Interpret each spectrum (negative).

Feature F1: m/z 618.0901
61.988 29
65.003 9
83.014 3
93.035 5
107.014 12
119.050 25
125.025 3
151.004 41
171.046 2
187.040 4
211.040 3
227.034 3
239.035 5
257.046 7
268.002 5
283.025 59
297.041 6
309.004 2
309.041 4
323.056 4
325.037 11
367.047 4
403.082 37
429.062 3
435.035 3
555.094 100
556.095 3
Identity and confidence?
Formula candidates: C30H20NO14- (score 0.13, explains 100%). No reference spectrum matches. Collision energy 27.5.

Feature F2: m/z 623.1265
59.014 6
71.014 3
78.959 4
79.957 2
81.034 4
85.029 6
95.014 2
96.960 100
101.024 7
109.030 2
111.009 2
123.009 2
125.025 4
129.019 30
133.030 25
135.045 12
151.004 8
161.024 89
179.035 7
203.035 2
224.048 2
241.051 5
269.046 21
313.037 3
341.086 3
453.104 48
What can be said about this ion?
Formula candidates: C28H31O12S2- (score 0.83, explains 97%). If right, neutral C28H32O12S2, [M-H]-. Under C28H31O12S2-: fragment formulas: 241.051 C14H9O4-, 179.035 C9H7O4-, 161.024 C9H5O3-, 135.045 C8H7O2-, 133.030 C8H5O2-, 129.019 C5H5O4-, 101.024 C4H5O3-, 96.960 HO4S-, 85.029 C4H5O2-, 59.014 C2H3O2-. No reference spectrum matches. Collision energy 27.5.

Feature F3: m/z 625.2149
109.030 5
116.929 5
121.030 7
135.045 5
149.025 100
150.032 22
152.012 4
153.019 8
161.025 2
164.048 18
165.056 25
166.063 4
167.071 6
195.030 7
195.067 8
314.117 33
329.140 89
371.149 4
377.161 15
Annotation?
Formula candidates: C29H37O15- (score 0.56, explains 97%). If right, neutral C29H38O15, [M-H]-. Under C29H37O15-: fragments: 377.161 C20H25O7-, 371.149 C21H23O6-, 329.140 C19H21O5-, 195.067 C10H11O4-, 195.030 C9H7O5-, 167.071 C9H11O3-, 165.056 C9H9O3-, 153.019 C7H5O4-, 149.025 C8H5O3-, 135.045 C8H7O2-, 121.030 C7H5O2-, 109.030 C6H5O2-. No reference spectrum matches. Collision energy 27.5.

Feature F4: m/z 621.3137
59.014 5 C2H3O2-
97.066 7 C6H9O-
185.118 2
213.150 4
227.165 6 C13H23O3-
239.165 3
255.160 2
257.176 21 C14H25O4-
343.250 6 C19H35O5-
355.249 8 C20H35O5-
373.260 100 C20H37O6-
577.325 10 C28H49O12- (loss of CO2)
What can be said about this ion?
C29H49O14-; most likely C29H50O14 as [M-H]-. No structure assigned. Collision energy 27.5.

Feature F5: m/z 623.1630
59.014 2
71.014 2
85.030 8 C4H5O2-
87.009 9 C3H3O3-
109.030 22 C6H5O2-
113.025 17 C5H5O3-
132.022 2
133.030 37 C8H5O2-
135.045 9 C8H7O2-
152.012 4
153.019 48 C7H5O4-
161.025 100 C9H5O3-
179.035 5 C9H7O4-
195.030 8 C9H7O5-
203.036 3
225.041 4
255.052 4
297.062 20 C13H13O8-
323.078 2
459.094 9 C22H19O11- (loss of C6H12O5)
477.104 7 C22H21O12- (loss of C6H10O4)
547.111 30 C25H23O14- (loss of C3H8O2)
573.126 10 C27H25O14- (loss of CH6O2)
591.137 26 C27H27O15- (loss of CH4O)
Annotation?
Tentative composition C28H31O16-. Collision energy 27.5.

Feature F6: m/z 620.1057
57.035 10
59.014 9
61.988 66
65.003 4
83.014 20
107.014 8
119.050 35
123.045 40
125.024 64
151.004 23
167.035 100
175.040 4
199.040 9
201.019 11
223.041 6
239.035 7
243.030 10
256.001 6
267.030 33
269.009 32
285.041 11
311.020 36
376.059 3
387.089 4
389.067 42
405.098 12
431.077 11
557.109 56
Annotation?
Small ions: 125.024 C6H5O3-, 123.045 C7H7O2-, 83.014 C4H3O2-, 59.014 C2H3O2-, 57.035 C3H5O-. Formula candidates: C30H22NO14- (score 0.49, explains 100%). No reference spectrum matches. Collision energy 27.5.

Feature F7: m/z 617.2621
82.030 9 C4H4NO-
148.041 38 C8H6NO2-
149.048 14 C8H7NO2-•
150.056 37 C8H8NO2-
150.092 8 C9H12NO-
161.048 11 C9H7NO2-•
164.036 10 C8H6NO3-
173.035 14 C9H5N2O2-
174.043 50 C9H6N2O2-•
175.051 11 C9H7N2O2-
189.067 22 C10H9N2O2-
190.075 52 C10H10N2O2-•
201.080 8
202.072 7 C8H12NO5-
231.077 20 C12H11N2O3-
232.085 65 C12H12N2O3-•
233.093 9 C12H13N2O3-
244.083 20 C10H14NO6-
286.097 14
299.140 14 C17H19N2O3-
324.134 7
369.228 10
382.178 37 C21H24N3O4-
394.176 8 C22H24N3O4-
436.188 21 C24H26N3O5- (loss of C9H11NO3)
454.199 100 C24H28N3O6- (loss of C9H9NO2)
467.172 9
617.263 38 precursor
Best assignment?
Tentative composition C33H37N4O8-. Collision energy 27.5.

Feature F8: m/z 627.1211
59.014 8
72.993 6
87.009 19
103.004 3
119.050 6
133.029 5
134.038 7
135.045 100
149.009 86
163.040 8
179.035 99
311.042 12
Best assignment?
Formula candidates: C26H27O18- (score 0.85, explains 98%). If right, neutral C26H28O18, [M-H]-. Under C26H27O18-: main product ions: 311.042 C13H11O9-, 179.035 C9H7O4-, 163.040 C9H7O3-, 149.009 C4H5O6-, 135.045 C8H7O2-, 133.029 C8H5O2-, 119.050 C8H7O-, 87.009 C3H3O3-, 72.993 C2HO3-, 59.014 C2H3O2-. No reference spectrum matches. Collision energy 27.5.

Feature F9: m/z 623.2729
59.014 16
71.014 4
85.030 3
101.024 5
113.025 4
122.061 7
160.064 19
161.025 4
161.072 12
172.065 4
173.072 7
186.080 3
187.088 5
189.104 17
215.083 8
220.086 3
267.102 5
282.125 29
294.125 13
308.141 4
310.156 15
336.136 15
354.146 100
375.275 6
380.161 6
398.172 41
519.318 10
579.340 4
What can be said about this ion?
Small ions: 122.061 C7H8NO-, 101.024 C4H5O3-, 59.014 C2H3O2-. Formula: undetermined. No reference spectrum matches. Collision energy 27.5.

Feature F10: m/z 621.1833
59.014 11 C2H3O2-
71.014 5 C3H3O2-
73.030 8 C3H5O2-
101.024 3
121.030 18 C7H5O2-
123.045 4
136.017 17 C7H4O3-•
151.040 24 C8H7O3-
239.072 4
255.067 7 C15H11O4-
267.067 12 C16H11O4-
268.074 7
269.082 36 C16H13O4-
280.074 6
281.082 10 C17H13O4-
283.098 24 C17H15O4-
284.106 8
295.098 8 C18H15O4-
311.093 20 C18H15O5-
325.108 5 C19H17O5-
328.095 10
340.096 24 C19H16O6-•
343.119 100 C19H19O6-
355.119 46 C20H19O6-
357.135 23 C20H21O6-
373.130 13 C20H21O7-
385.129 8 C21H21O7-
397.129 3
Which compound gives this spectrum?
C29H33O15-; most likely C29H34O15 as [M-H]-. No structure assigned. Collision energy 27.5.

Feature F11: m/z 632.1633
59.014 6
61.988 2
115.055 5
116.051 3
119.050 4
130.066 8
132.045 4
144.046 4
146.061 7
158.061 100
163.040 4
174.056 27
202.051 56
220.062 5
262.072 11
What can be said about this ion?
Formula candidates: C29H30NO15- (score 0.57, explains 100%). If right, neutral C29H31NO15, [M-H]-. Under C29H30NO15-: assigned ions: 262.072 C13H12NO5-, 220.062 C11H10NO4-, 202.051 C11H8NO3-, 174.056 C10H8NO2-, 158.061 C10H8NO-, 146.061 C9H8NO-, 132.045 C8H6NO-, 130.066 C9H8N-, 115.055 C9H7-, 59.014 C2H3O2-. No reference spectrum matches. Collision energy 27.5.

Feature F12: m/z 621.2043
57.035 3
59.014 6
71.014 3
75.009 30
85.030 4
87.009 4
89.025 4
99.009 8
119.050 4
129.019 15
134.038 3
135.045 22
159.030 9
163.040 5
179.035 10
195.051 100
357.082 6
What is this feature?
Formula candidates: C26H37O17- (score 0.89, explains 98%). If right, neutral C26H38O17, [M-H]-. Under C26H37O17-: fragment formulas: 357.082 C15H17O10-, 195.051 C6H11O7-, 179.035 C9H7O4-, 163.040 C9H7O3-, 159.030 C6H7O5-, 135.045 C8H7O2-, 129.019 C5H5O4-, 99.009 C4H3O3-, 87.009 C3H3O3-, 85.030 C4H5O2-, 75.009 C2H3O3-, 59.014 C2H3O2-. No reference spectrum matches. Collision energy 27.5.

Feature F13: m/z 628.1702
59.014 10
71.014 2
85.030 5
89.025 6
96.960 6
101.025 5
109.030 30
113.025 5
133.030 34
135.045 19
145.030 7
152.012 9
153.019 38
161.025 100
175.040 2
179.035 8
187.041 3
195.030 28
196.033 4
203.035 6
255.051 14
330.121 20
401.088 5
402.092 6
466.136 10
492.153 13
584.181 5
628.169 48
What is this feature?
Small ions: 109.030 C6H5O2-, 101.025 C4H5O3-, 89.025 C3H5O3-, 59.014 C2H3O2-. Formula candidates: C27H34NO14S- (score 0.12, explains 97%). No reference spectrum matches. Collision energy 27.5.

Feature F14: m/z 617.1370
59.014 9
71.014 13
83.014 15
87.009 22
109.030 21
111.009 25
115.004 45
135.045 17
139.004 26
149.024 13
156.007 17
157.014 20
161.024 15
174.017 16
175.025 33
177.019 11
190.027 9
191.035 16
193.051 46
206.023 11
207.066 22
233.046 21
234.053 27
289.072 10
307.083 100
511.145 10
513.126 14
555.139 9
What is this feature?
Formula candidates: C25H29O18- (score 0.67, explains 100%). If right, neutral C25H30O18, [M-H]-. Under C25H29O18-: assigned ions: 513.126 C22H25O14-, 511.145 C23H27O13-, 307.083 C15H15O7-, 289.072 C15H13O6-, 233.046 C12H9O5-, 207.066 C11H11O4-, 193.051 C10H9O4-, 191.035 C10H7O4-, 177.019 C9H5O4-, 175.025 C6H7O6-, 161.024 C9H5O3-, 157.014 C6H5O5-, 149.024 C8H5O3-, 135.045 C8H7O2-, 115.004 C4H3O4-, 111.009 C5H3O3-, 109.030 C6H5O2-, 87.009 C3H3O3-, 83.014 C4H3O2-, 71.014 C3H3O2-, 59.014 C2H3O2-. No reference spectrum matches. Collision energy 27.5.

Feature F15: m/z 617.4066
59.894 5
85.876 5
92.108 32
111.082 13 C7H11O-
123.046 5 C7H7O2-
153.092 6 C9H13O2-
171.102 19 C9H15O3-
185.119 9 C10H17O3-
197.119 45 C11H17O3-
245.192 22 C17H25O-
289.182 90 C18H25O3-
307.192 100 C18H27O4-
309.208 30 C18H29O4-
325.202 33 C18H29O5-
373.945 7
469.658 6
Identity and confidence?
Tentative composition C36H57O8-. Collision energy 27.5.

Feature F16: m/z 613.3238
57.035 10 C3H5O-
59.014 36 C2H3O2-
71.014 9 C3H3O2-
78.959 6
92.101 16
101.025 5 C4H5O3-
113.097 42 C7H13O-
139.113 18 C9H15O-
152.996 4
165.127 4
253.093 35 C9H17O8-
271.802 5
273.222 24 C19H29O-
317.213 100 C20H29O3-
332.062 5
344.919 5
430.312 5
543.622 5
Annotation?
Tentative composition C31H49O12-. Collision energy 27.5.

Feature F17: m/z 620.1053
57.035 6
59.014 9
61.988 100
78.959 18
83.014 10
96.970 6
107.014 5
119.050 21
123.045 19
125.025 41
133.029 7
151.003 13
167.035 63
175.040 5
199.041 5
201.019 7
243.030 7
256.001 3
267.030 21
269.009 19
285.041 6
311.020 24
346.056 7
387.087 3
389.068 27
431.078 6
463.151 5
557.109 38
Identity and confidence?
Formula candidates: C30H22NO14- (score 0.68, explains 95%). Under C30H22NO14-: main product ions: 431.078 C24H15O8-, 389.068 C22H13O7-, 346.056 C16H12NO8-, 285.041 C15H9O6-, 243.030 C13H7O5-, 199.041 C12H7O3-, 175.040 C10H7O3-, 167.035 C8H7O4-, 133.029 C8H5O2-, 125.025 C6H5O3-, 123.045 C7H7O2-, 119.050 C8H7O-, 83.014 C4H3O2-, 59.014 C2H3O2-, 57.035 C3H5O-. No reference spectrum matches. Collision energy 27.5.

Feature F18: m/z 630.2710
58.030 9 C2H4NO-
59.014 5 C2H3O2-
61.988 6
74.025 16 C2H4NO2-
86.025 7 C3H4NO2-
87.056 4 C3H7N2O-
99.056 19 C4H7N2O-
101.073 4 C4H9N2O-
102.056 2
112.041 2
127.051 2
128.035 46 C5H6NO3-
135.056 6 C7H7N2O-
141.067 3
143.046 65 C5H7N2O3-
145.062 4 C5H9N2O3-
146.046 7 C5H8NO4-
153.020 3
160.007 18 C5H6NO3S-
166.099 2
167.046 6 C7H7N2O3-
177.034 5
179.047 13 C8H7N2O3-
210.089 12 C9H12N3O3-
254.078 9 C10H12N3O5-
272.089 17 C10H14N3O6-
288.066 6 C10H14N3O5S-
306.077 100
What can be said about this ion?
C28H44N3O11S-; most likely C28H45N3O11S as [M-H]-. No structure assigned. Likely class: Carboxylic acids and derivatives. Collision energy 27.5.

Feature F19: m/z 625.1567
57.035 5 C3H5O-
59.014 3
85.030 12 C4H5O2-
87.009 4 C3H3O3-
93.035 8 C6H5O-
109.030 5 C6H5O2-
125.024 30 C6H5O3-
127.040 3
133.030 4 C8H5O2-
135.045 4
137.025 2
150.032 2
151.040 2
153.019 3
161.025 15 C9H5O3-
164.012 5
173.046 2
177.019 7 C9H5O4-
191.056 100 C7H11O6-
281.046 17 C16H9O5-
297.040 6 C16H9O6-
353.089 5 C16H17O9-
433.095 6 C24H17O8- (loss of C7H12O6)
625.157 19 precursor
Identity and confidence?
[M-H]- of C31H30O14; a weak lead is O=C(OC1CC(O)(C(=O)O)CC(O)C1O)C1C(c2ccc(O)cc2)Oc2cc(O)cc3c2C1C(O)C(c1ccc(O)c(O)c1)O3 or something close to it. Collision energy 27.5.
Candidates for C31H30O14 [M-H]-, with the chance of each: O=C(OC1CC(O)(C(=O)O)CC(O)C1O)C1C(c2ccc(O)cc2)Oc2cc(O)cc3c2C1C(O)C(c1ccc(O)c(O)c1)O3: 0.32; none of these: 0.68

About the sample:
Source given for the study: Alsophila spinulosa
Mass spectrometer: Q Exactive
Study: Reference metabolome of Alsophila spinulosa, several tissues, redundant spectra removed
